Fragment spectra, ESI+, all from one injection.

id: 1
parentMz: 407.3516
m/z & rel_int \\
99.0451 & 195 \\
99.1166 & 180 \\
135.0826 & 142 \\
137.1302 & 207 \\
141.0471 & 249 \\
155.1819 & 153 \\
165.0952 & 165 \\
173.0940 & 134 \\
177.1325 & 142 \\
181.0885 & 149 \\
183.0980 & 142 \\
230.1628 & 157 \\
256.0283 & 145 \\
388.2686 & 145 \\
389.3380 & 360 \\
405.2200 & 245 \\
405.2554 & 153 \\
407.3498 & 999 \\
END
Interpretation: Fragments with one fitting formula: 99.1166 C7H15+. Eluted at 12.3 min.

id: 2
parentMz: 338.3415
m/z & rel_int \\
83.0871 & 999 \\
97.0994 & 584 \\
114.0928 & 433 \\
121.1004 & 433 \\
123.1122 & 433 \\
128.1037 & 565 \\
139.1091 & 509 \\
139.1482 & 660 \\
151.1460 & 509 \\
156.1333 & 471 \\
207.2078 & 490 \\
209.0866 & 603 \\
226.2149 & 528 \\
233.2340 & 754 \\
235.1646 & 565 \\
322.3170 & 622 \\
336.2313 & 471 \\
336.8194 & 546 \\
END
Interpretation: Fragments with one fitting formula: 139.1482 C10H19+, 121.1004 C9H13+. Eluted at 12.3 min.

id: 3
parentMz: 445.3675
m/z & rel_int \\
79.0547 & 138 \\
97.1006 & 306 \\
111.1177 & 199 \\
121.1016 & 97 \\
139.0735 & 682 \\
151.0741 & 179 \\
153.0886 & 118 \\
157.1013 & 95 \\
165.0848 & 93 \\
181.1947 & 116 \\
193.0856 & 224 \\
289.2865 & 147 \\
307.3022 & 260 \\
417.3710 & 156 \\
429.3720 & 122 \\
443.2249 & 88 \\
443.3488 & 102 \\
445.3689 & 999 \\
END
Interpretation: The ion is C29H49O3+. A better scan would help confirm this. Eluted at 12.3 min.

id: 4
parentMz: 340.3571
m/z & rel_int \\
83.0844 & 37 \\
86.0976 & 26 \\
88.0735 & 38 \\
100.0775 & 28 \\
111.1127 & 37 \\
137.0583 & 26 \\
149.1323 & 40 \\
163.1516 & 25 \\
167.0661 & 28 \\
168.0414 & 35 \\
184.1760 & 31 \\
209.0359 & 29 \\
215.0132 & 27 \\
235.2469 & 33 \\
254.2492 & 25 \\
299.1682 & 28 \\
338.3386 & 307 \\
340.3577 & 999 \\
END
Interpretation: No annotation. Eluted at 12.3 min.

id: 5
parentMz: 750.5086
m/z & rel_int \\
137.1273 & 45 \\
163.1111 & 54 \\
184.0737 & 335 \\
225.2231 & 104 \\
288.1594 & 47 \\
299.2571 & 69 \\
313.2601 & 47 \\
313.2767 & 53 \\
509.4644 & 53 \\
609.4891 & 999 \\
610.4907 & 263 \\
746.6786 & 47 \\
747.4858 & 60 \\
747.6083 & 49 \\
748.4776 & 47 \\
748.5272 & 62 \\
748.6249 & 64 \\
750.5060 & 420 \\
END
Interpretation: Neutral losses: C2H8NO4P to 609.4891. Fragments with one fitting formula: 163.1111 C11H15O+. Eluted at 12.4 min.

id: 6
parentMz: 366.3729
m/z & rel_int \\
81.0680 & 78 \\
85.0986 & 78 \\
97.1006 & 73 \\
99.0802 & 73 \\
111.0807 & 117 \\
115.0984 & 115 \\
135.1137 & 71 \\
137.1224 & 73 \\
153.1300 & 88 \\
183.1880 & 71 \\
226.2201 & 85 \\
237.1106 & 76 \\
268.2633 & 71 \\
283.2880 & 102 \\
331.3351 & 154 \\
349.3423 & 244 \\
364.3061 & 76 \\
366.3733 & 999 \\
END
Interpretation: Tentative composition C24H48NO+. Eluted at 12.4 min.

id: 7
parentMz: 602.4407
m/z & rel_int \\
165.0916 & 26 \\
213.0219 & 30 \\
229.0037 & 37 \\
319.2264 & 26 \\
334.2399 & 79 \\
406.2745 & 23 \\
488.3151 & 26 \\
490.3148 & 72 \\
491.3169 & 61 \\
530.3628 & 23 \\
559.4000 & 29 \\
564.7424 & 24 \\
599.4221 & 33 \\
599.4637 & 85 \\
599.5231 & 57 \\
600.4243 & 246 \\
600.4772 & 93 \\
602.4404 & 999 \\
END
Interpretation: Tentative composition C36H60NO6+. Eluted at 12.4 min.

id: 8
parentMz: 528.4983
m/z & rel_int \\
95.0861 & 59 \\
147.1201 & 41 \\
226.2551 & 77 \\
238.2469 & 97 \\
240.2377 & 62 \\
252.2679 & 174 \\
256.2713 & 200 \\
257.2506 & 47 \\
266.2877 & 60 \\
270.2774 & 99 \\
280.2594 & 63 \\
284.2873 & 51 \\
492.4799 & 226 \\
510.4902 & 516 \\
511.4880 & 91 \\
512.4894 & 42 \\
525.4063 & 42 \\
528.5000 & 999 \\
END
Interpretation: Tentative composition C32H66NO4+. Eluted at 12.5 min.

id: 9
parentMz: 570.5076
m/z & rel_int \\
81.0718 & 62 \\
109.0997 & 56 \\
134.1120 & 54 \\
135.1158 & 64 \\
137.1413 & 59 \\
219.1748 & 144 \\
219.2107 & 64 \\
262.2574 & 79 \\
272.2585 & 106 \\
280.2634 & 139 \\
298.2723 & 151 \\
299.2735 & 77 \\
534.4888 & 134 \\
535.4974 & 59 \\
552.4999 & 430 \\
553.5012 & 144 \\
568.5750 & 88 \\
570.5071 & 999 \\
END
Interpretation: Tentative composition C34H68NO5+. Eluted at 12.5 min.

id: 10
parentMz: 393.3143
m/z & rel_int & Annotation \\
95.0876 & 27 &  \\
97.1007 & 27 & C7H13+ \\
123.0442 & 30 &  \\
124.1202 & 27 &  \\
182.1052 & 28 &  \\
189.1191 & 27 &  \\
195.1155 & 26 &  \\
211.1540 & 27 &  \\
241.1662 & 27 &  \\
242.1577 & 25 &  \\
253.1570 & 43 &  \\
268.1826 & 445 & C19H24O+• \\
269.1810 & 74 &  \\
350.1887 & 29 &  \\
370.7160 & 27 &  \\
391.2112 & 30 &  \\
391.3517 & 31 &  \\
393.3151 & 999 & C28H41O+ (precursor) \\
END
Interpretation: Tentative composition C28H41O+. The call may need more than this one scan. Eluted at 12.5 min.
Ranked candidates for C28H40O [M+H]+: Ergosta-4,6,8(14),22-tetraen-3-one, CC(C)C(C)C=CC(C)C1CCC2=C3C=CC4=CC(=O)CCC4(C)C3CCC21C: 0.22 | none of these: 0.78

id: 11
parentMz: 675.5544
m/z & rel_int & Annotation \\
135.1151 & 58 &  \\
149.1308 & 49 &  \\
215.1766 & 101 &  \\
229.1597 & 48 &  \\
261.1887 & 59 &  \\
283.2614 & 162 &  \\
356.2690 & 77 &  \\
357.2776 & 999 & C24H37O2+ \\
358.2806 & 232 &  \\
374.2737 & 55 &  \\
375.2844 & 60 &  \\
389.2688 & 54 & C24H37O4+ \\
509.4507 & 83 &  \\
535.4726 & 323 & C34H63O4+ \\
536.4772 & 130 &  \\
672.4590 & 129 &  \\
672.9722 & 53 &  \\
673.4662 & 161 &  \\
END
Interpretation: C42H75O6+; most likely C42H74O6 as [M+H]+. No structure assigned. A better scan would help confirm this. Eluted at 12.5 min.
Ranked candidates for C42H74O6 [M+H]+: CCCCCCC(O)CCCCCCCCCCC(=O)OC1CCC2(C)C(CCC3C2CC(O)C2(C)C(C(C)CCC(=O)O)CCC32)C1 (in silico): 0.07 | CCCCCCC(O)CCCCCCCCCCC(=O)OC1CCC2(C)C(C1)CC(O)C1C2CCC2(C)C(C(C)CCC(=O)O)CCC12 (in silico): 0.05 | none of these: 0.88

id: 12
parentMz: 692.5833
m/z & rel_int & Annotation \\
101.0966 & 45 & C6H13O+ \\
123.1198 & 45 &  \\
159.1165 & 64 & C12H15+ \\
177.1242 & 49 &  \\
247.2442 & 50 &  \\
248.1743 & 56 &  \\
257.2250 & 49 & C19H29+ \\
265.2505 & 56 &  \\
283.2589 & 86 &  \\
337.2162 & 48 & C23H29O2+ \\
339.2683 & 51 & C24H35O+ \\
357.2776 & 999 & C24H37O2+ \\
358.2828 & 181 &  \\
375.2898 & 142 & C24H39O3+ \\
639.5347 & 59 & C42H71O4+ loss of 2 H2O + NH3 \\
675.5263 & 51 &  \\
689.5431 & 50 &  \\
690.4734 & 86 &  \\
END
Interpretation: Tentative composition C42H78NO6+. Another ion of the same compound would help confirm this. Eluted at 12.5 min.

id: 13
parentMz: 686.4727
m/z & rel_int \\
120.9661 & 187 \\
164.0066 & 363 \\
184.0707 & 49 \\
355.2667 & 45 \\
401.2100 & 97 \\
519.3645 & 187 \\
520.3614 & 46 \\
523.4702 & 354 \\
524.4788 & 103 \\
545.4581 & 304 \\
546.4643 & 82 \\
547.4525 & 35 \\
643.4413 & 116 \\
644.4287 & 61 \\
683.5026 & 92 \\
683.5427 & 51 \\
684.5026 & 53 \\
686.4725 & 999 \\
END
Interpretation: The ion is C35H70NNaO8P+. Eluted at 12.6 min.

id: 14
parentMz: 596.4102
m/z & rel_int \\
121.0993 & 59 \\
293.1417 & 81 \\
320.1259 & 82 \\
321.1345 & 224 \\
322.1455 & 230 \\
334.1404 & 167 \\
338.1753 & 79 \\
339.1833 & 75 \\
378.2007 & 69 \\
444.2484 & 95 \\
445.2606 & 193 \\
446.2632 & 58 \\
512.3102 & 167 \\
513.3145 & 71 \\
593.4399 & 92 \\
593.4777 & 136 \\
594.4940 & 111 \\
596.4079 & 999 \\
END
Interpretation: Unassigned. Eluted at 12.6 min.

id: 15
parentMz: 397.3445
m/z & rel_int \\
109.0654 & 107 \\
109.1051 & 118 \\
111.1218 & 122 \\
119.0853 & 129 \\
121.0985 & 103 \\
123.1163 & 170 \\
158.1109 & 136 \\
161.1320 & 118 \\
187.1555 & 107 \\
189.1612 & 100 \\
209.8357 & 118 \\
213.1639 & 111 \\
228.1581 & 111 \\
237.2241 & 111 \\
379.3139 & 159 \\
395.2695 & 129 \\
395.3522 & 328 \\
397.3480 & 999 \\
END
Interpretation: Fragments with one fitting formula: 161.1320 C12H17+, 123.1163 C9H15+, 119.0853 C9H11+. Eluted at 12.7 min.

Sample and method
Species: Mus musculus
Mass spectrometer: Bruker impact HD (Q-TOF)
Run details: time: embryonic day 15.5
Title: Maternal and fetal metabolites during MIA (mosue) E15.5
